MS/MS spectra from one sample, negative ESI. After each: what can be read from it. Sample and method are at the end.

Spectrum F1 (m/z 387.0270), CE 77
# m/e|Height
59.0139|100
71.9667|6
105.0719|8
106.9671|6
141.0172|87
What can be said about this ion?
Probably not a sample metabolite as such: salt cluster ion, C10H15O10Na4-. A better scan would help confirm this. Elutes at 566 s.

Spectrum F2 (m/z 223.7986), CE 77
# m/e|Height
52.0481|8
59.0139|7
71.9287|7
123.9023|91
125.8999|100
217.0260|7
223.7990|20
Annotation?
Likely inorganic or metal-containing ion. A better scan would help confirm this. Elutes at 566 s.

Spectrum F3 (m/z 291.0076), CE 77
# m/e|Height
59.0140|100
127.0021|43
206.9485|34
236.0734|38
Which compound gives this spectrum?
Ion formula probably C7H14Cl2N2O4P-. Elutes at 566 s.

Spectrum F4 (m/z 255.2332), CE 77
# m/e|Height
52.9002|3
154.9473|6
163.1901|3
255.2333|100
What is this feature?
Ion formula C16H31O2-; adduct and structure open. Possibly formed in the source. Elutes at 566 s.

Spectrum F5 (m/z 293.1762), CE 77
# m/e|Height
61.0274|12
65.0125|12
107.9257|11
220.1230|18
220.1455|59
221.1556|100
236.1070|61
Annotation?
Ion formula C17H25O4-; adduct and structure open. A better scan would help confirm this. Elutes at 567 s.

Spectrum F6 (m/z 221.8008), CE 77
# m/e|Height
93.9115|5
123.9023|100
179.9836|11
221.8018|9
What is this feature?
Likely inorganic or metal-containing ion. A better scan would help confirm this. Elutes at 567 s.

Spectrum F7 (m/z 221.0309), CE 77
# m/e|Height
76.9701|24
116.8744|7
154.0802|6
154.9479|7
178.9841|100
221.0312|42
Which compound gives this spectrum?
Likely inorganic or metal-containing ion. Elutes at 567 s.

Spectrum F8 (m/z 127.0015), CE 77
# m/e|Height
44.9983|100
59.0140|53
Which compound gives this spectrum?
Probably not a sample metabolite as such: salt cluster ion, C3H4O4Na-. A better scan would help confirm this. Elutes at 568 s.

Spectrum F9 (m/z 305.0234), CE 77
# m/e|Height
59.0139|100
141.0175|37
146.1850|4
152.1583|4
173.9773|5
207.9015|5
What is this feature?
Probably not a sample metabolite as such: salt cluster ion, C8H12O8Na3-. A better scan would help confirm this. Elutes at 568 s.

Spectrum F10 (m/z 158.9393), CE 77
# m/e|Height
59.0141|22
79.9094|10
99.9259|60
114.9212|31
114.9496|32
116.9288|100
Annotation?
Likely inorganic or metal-containing ion. Elutes at 568 s.

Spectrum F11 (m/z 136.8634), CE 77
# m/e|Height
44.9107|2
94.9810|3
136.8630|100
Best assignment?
Likely inorganic or metal-containing ion. A better scan would help confirm this. Elutes at 568 s.

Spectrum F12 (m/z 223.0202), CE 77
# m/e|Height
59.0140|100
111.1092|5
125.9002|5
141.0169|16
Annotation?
Probably not a sample metabolite as such: salt cluster ion, C6H9O6Na2-. A better scan would help confirm this. Elutes at 569 s.

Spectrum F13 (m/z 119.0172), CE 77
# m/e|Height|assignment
56.9157|6|
59.9676|12|
60.9754|16|CHOS- (C3H6O lost)
76.9702|70|CHO2S- (C3H6 lost)
101.0071|7|C4H5OS- (H2O lost)
119.0171|100|precursor
Which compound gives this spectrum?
Ion formula probably C4H7O2S-. Elutes at 569 s.

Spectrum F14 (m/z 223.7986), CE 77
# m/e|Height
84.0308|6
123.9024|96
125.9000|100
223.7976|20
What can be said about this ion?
Likely inorganic or metal-containing ion. A better scan would help confirm this. Elutes at 570 s.

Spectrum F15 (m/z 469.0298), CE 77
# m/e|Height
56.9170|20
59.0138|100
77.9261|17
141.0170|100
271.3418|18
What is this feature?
Probably not a sample metabolite as such: salt cluster ion, C12H18O12Na5-. A better scan would help confirm this. Elutes at 570 s.

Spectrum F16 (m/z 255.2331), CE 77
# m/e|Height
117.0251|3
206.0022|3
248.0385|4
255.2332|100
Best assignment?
Ion formula C16H31O2-; adduct and structure open. Possibly formed in the source. Elutes at 570 s.

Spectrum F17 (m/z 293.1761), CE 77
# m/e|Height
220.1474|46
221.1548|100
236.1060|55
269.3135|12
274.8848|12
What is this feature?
Candidate ion formulas, none certain: C17H25O4- (score 0.87, explains 78%). Elutes at 570 s.

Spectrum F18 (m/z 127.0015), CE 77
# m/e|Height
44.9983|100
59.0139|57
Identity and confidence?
Probably not a sample metabolite as such: salt cluster ion, C3H4O4Na-. A better scan would help confirm this. Elutes at 571 s.

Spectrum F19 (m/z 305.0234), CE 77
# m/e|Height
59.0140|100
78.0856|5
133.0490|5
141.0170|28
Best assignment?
Probably not a sample metabolite as such: salt cluster ion, C8H12O8Na3-. A better scan would help confirm this. Elutes at 571 s.

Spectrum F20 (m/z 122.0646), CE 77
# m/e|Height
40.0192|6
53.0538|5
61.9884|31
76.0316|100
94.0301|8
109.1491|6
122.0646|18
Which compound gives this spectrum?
No annotation. Elutes at 571 s.

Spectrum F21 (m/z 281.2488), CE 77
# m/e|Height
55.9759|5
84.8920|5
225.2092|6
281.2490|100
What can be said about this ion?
Ion formula C18H33O2-; adduct and structure open. Elutes at 571 s.

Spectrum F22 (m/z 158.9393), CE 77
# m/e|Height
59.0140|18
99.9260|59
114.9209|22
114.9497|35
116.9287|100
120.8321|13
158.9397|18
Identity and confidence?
Likely inorganic or metal-containing ion. Elutes at 572 s.

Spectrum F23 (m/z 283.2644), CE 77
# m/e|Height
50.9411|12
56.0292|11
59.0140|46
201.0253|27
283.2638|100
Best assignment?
Likely formula C18H36O2 ([M-H]-, ion C18H35O2-). Elutes at 572 s.

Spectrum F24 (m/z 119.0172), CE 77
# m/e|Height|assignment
42.9854|5|
60.9753|13|CHOS- (C3H6O lost)
65.8908|5|
76.9702|47|CHO2S- (C3H6 lost)
119.0172|100|precursor
Which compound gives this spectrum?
Likely formula C4H8O2S ([M-H]-, ion C4H7O2S-). Elutes at 573 s.

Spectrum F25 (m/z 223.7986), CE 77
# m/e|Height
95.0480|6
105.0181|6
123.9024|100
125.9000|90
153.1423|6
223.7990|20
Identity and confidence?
Likely inorganic or metal-containing ion. Elutes at 573 s.

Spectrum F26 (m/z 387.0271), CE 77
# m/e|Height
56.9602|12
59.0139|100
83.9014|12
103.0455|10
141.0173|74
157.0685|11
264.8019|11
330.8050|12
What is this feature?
Probably not a sample metabolite as such: salt cluster ion, C10H15O10Na4-. A better scan would help confirm this. Elutes at 573 s.

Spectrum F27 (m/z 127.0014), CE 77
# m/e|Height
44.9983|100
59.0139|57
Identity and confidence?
Probably not a sample metabolite as such: salt cluster ion, C3H4O4Na-. Elutes at 574 s.

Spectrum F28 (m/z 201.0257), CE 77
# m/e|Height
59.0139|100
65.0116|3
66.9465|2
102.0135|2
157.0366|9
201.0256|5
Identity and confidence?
Candidate ion formulas, none certain: C5H13O4S2- (score 0.11, explains 56%). Elutes at 574 s.

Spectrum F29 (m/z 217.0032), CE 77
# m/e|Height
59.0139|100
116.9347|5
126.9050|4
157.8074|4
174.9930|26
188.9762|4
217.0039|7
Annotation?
Candidate ion formulas, none certain: C4H11O6P2- (score 0.26, explains 65%); C5H5N4O4S- (score 0.10, explains 65%). Losses from the precursor: C2H2O to 174.9930. Elutes at 574 s.

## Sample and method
Species: Escherichia coli
Instrument: Thermo Orbitrap Exploris 240
Strain: clinical isolate
Material: bacterial cell pellet
Dose: 4x MIC
Time: 4 h
Study: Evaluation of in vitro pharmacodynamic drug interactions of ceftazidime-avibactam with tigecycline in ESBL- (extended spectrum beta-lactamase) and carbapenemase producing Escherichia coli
